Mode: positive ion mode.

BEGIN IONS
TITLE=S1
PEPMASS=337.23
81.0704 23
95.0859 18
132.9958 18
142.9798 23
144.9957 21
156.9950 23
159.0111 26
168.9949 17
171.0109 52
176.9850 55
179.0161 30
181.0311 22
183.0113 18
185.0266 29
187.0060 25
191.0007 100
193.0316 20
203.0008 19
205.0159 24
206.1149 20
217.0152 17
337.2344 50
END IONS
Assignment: Fragments with one fitting formula: 95.0859 C7H11+, 81.0704 C6H9+. No formula scored well. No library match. RT = 5.7 min

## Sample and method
Species: Euphorbiaceae
Acquired on: Q-Exactive Plus
Study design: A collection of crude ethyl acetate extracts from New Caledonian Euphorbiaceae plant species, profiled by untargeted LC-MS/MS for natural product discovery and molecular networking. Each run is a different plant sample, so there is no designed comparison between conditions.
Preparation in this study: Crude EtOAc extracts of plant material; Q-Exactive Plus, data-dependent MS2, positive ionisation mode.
Material: plant crude extract
Setting: New Caledonia
Method: Q-Exactive Plus, ddMS2, positive mode
Extract: ethyl acetate
Title: New Caledonian Euphorbiaceae part1
